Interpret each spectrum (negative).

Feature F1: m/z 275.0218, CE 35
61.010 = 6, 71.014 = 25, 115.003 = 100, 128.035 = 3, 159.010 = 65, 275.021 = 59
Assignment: Unassigned. Observed at 1.0 min.

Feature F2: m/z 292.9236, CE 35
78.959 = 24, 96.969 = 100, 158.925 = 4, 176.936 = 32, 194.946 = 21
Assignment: Reads as inorganic or metal-containing ion. Estimated probability 0.80. Observed at 0.9 min.

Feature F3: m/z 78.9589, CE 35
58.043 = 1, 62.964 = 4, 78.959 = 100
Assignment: The ion is O3P-. Possibly formed in the source. Observed at 0.9 min.

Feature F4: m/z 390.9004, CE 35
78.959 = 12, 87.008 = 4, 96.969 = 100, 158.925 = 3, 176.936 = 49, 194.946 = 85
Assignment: Reads as inorganic or metal-containing ion. Estimated probability 0.80. Observed at 0.9 min.

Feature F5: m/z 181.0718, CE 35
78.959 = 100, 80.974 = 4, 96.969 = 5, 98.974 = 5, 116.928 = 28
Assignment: Tentative composition C6H13O6-. Much of the strong signal is not assigned to this ion. Observed at 0.9 min.

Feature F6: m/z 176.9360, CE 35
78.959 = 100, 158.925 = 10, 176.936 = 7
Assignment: Reads as inorganic or metal-containing ion. This scan alone may not settle the call. Estimated probability 0.78. Observed at 0.9 min.

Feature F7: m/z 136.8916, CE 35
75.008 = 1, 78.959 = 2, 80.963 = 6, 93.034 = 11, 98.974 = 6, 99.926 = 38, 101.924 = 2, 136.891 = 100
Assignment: Reads as inorganic or metal-containing ion. Estimated probability 0.80. Observed at 0.9 min.

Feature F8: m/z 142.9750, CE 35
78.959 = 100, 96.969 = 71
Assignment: Tentative composition CH4O6P-. Estimated probability 0.87. Observed at 0.9 min.
Peak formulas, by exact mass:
  78.959: O3P- loss of CH2O2 + H2O
  96.969: H2O4P- loss of CH2O2

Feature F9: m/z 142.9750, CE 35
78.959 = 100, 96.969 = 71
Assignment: Tentative composition CH4O6P-. Estimated probability 0.87. Observed at 1.0 min.
Peak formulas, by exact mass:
  78.959: O3P- loss of CH2O2 + H2O
  96.969: H2O4P- loss of CH2O2

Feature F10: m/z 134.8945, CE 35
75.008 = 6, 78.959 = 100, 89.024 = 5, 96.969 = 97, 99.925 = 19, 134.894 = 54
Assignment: Reads as inorganic or metal-containing ion. Estimated probability 0.80. Observed at 0.9 min.

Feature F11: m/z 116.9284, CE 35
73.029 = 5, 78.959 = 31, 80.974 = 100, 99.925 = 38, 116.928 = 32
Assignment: Reads as inorganic or metal-containing ion. Estimated probability 0.80. Observed at 0.9 min.

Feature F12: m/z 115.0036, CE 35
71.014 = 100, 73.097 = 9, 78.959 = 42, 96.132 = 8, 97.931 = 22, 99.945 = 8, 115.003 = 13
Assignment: Tentatively Fumaric acid, O=C(O)C=CC(=O)O (C4H4O4, [M-H]-). Estimated probability 0.52. Observed at 1.0 min.
Peak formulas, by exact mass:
  71.014: C3H3O2- loss of CO2
  115.003: C4H3O4- (precursor)
Candidates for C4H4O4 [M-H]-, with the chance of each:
  Fumaric acid, O=C(O)C=CC(=O)O, p=0.52
  not listed, p=0.48

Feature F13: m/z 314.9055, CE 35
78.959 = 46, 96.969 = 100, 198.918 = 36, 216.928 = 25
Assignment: Reads as inorganic or metal-containing ion. Estimated probability 0.80. Observed at 1.0 min.

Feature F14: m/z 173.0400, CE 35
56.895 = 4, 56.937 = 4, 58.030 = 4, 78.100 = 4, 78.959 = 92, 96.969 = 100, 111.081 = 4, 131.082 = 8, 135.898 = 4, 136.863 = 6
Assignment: Reads as inorganic or metal-containing ion. Estimated probability 0.80. Observed at 0.9 min.

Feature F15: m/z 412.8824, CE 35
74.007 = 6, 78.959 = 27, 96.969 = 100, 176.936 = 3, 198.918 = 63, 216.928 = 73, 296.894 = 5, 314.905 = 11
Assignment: Reads as inorganic or metal-containing ion. Estimated probability 0.80. Observed at 1.0 min.

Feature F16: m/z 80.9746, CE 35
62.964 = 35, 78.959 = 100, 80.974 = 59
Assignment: The ion is H2O3P-. Possibly formed in the source. Observed at 0.9 min.

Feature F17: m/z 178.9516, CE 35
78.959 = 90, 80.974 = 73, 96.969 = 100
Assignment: Reads as inorganic or metal-containing ion. Estimated probability 0.80. Observed at 0.9 min.

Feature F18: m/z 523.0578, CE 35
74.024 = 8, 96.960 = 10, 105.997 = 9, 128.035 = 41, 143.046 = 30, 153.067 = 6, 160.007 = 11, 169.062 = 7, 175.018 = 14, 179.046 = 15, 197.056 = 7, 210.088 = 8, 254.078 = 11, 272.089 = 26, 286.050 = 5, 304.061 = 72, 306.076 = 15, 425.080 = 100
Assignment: Mass differences fit H3PO4 to 425.080. Observed at 0.9 min.

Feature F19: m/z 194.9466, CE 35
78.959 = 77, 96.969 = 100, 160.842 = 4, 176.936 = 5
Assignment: Reads as inorganic or metal-containing ion. Estimated probability 0.80. Observed at 0.9 min.

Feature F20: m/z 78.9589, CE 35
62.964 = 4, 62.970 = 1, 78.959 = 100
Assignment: The ion is O3P-. Possibly formed in the source. Observed at 0.9 min.

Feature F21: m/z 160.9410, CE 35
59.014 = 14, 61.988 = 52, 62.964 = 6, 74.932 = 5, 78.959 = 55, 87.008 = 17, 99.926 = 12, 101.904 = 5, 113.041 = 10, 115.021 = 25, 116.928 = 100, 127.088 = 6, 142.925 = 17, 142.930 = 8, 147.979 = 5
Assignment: Reads as inorganic or metal-containing ion. Estimated probability 0.80. The spectrum may be mixed. Observed at 1.0 min.

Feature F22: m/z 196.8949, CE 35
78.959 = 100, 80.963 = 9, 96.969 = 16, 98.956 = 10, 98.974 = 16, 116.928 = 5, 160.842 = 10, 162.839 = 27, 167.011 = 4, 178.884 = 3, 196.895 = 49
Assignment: Reads as inorganic or metal-containing ion. Estimated probability 0.80. Observed at 0.9 min.

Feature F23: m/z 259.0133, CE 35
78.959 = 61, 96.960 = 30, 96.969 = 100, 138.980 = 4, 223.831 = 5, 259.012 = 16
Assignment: Reads as inorganic or metal-containing ion. Estimated probability 0.80. The spectrum may be mixed. Observed at 0.9 min.

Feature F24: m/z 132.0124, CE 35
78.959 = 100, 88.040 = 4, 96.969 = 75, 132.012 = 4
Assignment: Reads as inorganic or metal-containing ion. Estimated probability 0.80. Observed at 0.9 min.

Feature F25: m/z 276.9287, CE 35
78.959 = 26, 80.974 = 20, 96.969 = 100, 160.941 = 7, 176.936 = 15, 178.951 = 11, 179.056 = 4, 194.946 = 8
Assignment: Reads as inorganic or metal-containing ion. Estimated probability 0.80. Observed at 0.9 min.

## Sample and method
Species: Homo sapiens
Mass spectrometer: Thermo Fusion Tribrid Orbitrap
Clinical group: ulcerative colitis
Treatment: before FMT-AID
Material: colon biopsy
Sample metadata: sample source: Biopsy; chromatography: Reversed phase; ACQUITY UPLC CSH C18 (100 x 1 mm, 1.7 um); factor: Pre-FMT
Project: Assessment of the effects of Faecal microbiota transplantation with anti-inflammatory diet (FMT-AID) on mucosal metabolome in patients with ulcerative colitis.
